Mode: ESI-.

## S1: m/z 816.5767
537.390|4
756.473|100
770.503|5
Ion formula probably C44H83NO10P-. Much of the strong signal is not assigned to this ion. RT 5082 s. Energy setting: 35.

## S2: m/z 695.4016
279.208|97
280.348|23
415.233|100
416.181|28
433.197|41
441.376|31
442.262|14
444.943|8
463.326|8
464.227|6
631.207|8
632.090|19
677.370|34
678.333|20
Candidate ion formulas, none certain: C38H55N4O8-, score 0.09. RT 5084 s. Energy setting: 35.

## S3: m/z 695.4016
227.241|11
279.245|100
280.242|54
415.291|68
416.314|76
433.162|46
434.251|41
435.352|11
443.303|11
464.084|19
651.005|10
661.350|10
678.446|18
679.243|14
Candidate ion formulas, none certain: C38H55N4O8-, score 0.08. RT 5095 s. Energy setting: 35.

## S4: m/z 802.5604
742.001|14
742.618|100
Ion formula probably C43H81NO10P-. Much of the strong signal is not assigned to this ion. RT 5096 s. Energy setting: 35.

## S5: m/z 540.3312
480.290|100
Ion formula probably C25H51NO9P-. A better scan would help confirm this. RT 5098 s. Energy setting: 35.

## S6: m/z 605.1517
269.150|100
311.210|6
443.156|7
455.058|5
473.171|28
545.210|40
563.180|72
Ion formula probably C28H29O15-. A better scan would help confirm this. Much of the strong signal is not assigned to this ion. RT 5100 s. Energy setting: 35.

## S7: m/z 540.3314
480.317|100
Ion formula probably C25H51NO9P-. RT 5101 s. Energy setting: 35.

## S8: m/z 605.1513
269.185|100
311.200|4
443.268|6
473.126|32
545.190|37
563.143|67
Composition C28H29O15-; not identified further. A better scan would help confirm this. Much of the strong signal is not assigned to this ion. RT 5104 s. Energy setting: 35.

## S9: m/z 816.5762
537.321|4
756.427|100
Ion formula probably C44H83NO10P-. Much of the strong signal is not assigned to this ion. RT 5106 s. Energy setting: 35.

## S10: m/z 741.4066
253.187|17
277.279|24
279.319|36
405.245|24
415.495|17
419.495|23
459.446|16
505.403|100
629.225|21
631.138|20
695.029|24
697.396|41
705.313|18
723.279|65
Ion formula probably C38H61O14-. Much of the strong signal is not assigned to this ion. RT 5107 s. Energy setting: 35.

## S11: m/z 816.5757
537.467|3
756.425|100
Composition C44H83NO10P-; not identified further. Much of the strong signal is not assigned to this ion. RT 5109 s. Energy setting: 35.

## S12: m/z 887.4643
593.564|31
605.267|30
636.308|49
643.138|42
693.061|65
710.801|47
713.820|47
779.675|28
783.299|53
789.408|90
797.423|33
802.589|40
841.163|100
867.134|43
Ion formula probably C44H71O18-. A better scan would help confirm this. Much of the strong signal is not assigned to this ion. RT 5110 s. Energy setting: 35.

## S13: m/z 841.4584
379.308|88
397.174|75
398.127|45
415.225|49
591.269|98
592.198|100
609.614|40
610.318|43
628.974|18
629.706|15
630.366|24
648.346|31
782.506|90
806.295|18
Ion formula probably C43H69O16-. Another ion of the same compound would help confirm this. RT 5111 s. Energy setting: 35.

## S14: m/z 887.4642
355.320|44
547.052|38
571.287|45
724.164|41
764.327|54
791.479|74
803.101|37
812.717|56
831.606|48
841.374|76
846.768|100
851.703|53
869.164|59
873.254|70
Ion formula probably C44H71O18-. A better scan would help confirm this. Much of the strong signal is not assigned to this ion. RT 5113 s. Energy setting: 35.

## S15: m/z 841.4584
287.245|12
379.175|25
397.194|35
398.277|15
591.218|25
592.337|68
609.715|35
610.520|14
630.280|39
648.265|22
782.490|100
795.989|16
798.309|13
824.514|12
Ion formula probably C43H69O16-. Another ion of the same compound would help confirm this. Much of the strong signal is not assigned to this ion. RT 5114 s. Energy setting: 35.

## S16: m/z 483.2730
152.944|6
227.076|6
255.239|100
Composition C22H44O9P-; not identified further. A better scan would help confirm this. Much of the strong signal is not assigned to this ion. RT 5117 s. Energy setting: 35.

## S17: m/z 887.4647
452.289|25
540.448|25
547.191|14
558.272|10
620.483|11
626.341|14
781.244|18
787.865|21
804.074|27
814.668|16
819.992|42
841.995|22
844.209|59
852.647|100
Ion formula probably C44H71O18-. A better scan would help confirm this. Much of the strong signal is not assigned to this ion. RT 5118 s. Energy setting: 35.

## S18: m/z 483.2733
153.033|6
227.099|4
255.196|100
A weak lead: LPG 16:0, C22H45O9P, [M-H]-. A better scan would help confirm this. Confidence 0.59. RT 5121 s. Energy setting: 35.
Peak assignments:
- 153.033 C4H10O4P-
- 255.196 C15H27O3-

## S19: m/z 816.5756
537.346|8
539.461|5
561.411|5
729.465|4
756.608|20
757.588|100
Composition C44H83NO10P-; not identified further. RT 5121 s. Energy setting: 35.

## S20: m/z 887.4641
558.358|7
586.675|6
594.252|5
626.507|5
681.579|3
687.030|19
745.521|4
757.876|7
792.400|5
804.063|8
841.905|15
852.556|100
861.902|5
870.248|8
Ion formula probably C44H71O18-. A better scan would help confirm this. Much of the strong signal is not assigned to this ion. RT 5124 s. Energy setting: 35.

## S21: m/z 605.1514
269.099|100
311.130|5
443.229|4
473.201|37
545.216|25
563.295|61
Composition C28H29O15-; not identified further. A better scan would help confirm this. Much of the strong signal is not assigned to this ion. RT 5127 s. Energy setting: 35.

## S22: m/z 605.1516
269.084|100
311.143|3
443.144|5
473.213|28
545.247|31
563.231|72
Composition C28H29O15-; not identified further. A better scan would help confirm this. Much of the strong signal is not assigned to this ion. RT 5133 s. Energy setting: 35.

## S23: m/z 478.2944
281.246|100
Composition C23H45NO7P-; not identified further. A better scan would help confirm this. RT 5136 s. Energy setting: 35.

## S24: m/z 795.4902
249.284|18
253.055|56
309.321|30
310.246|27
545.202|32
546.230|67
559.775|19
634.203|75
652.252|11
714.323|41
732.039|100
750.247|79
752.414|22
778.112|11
Ion formula probably C43H71O13-. A better scan would help confirm this. Much of the strong signal is not assigned to this ion. RT 5137 s. Energy setting: 35.

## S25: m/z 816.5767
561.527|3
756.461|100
Ion formula probably C44H83NO10P-. Much of the strong signal is not assigned to this ion. RT 5137 s. Energy setting: 35.

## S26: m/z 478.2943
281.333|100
Composition C23H45NO7P-; not identified further. A better scan would help confirm this. Much of the strong signal is not assigned to this ion. RT 5139 s. Energy setting: 35.

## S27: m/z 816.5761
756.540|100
Ion formula probably C44H83NO10P-. A better scan would help confirm this. Much of the strong signal is not assigned to this ion. RT 5139 s. Energy setting: 35.

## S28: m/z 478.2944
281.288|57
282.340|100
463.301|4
Ion formula probably C23H45NO7P-. A better scan would help confirm this. Much of the strong signal is not assigned to this ion. RT 5143 s. Energy setting: 35.

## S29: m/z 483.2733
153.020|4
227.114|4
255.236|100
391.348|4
Ion formula probably C22H44O9P-. Much of the strong signal is not assigned to this ion. RT 5145 s. Energy setting: 35.

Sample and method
Listed for the study as a whole: Petroselinum crispum, blank sample
Mass spectrometer: LTQ-FT (Thermo Fisher Scientific)
Run details: organism: Petroselinum crispum; treatment: greenhouse grown, 34S labeled; tissue: shoot
Title: LC-MS analysis of parsley
